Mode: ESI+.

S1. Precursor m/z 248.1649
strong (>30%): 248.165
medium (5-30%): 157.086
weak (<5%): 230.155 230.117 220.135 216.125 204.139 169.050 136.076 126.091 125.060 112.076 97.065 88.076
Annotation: By mass alone: 136.076 C8H10NO+, 126.091 C7H12NO+, 125.060 C7H9O2+, 112.076 C6H10NO+, 97.065 C6H9O+, 88.076 C4H10NO+. It comes off at 158 s.

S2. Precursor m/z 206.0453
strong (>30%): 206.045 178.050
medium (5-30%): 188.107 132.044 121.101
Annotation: No annotation. It comes off at 159 s.

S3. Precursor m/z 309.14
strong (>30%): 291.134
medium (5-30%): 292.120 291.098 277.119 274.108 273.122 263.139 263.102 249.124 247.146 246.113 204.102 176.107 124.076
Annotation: Likely metal adduct ion. It comes off at 160 s.

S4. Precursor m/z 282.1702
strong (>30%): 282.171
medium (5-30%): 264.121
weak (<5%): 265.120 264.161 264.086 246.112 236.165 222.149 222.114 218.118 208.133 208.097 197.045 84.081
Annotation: By mass alone: 84.081 C5H10N+. It comes off at 160 s.

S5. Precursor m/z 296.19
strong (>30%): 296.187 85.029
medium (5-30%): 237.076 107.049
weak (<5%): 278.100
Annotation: By mass alone: 85.029 C4H5O2+. It comes off at 161 s.

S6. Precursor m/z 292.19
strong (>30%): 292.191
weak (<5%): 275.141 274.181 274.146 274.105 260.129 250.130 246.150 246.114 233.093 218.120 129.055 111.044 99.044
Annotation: By mass alone: 129.055 C6H9O3+, 111.044 C6H7O2+, 99.044 C5H7O2+. It comes off at 161 s.

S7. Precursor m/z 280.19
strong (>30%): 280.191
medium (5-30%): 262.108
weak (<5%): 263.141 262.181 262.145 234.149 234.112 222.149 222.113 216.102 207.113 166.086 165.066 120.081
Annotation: By mass alone: 120.081 C8H10N+. It comes off at 162 s.

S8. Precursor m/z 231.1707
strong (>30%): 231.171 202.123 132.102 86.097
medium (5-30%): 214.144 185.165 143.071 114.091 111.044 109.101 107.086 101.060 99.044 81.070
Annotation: By mass alone: 143.071 C7H11O3+, 132.102 C6H14NO2+, 114.091 C6H12NO+, 109.101 C8H13+, 107.086 C8H11+, 101.060 C5H9O2+, 99.044 C5H7O2+, 86.097 C5H12N+, 81.070 C6H9+. It comes off at 163 s.

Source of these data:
Source given for the study: environmental samples
Mass spectrometer: Q Exactive
Sample: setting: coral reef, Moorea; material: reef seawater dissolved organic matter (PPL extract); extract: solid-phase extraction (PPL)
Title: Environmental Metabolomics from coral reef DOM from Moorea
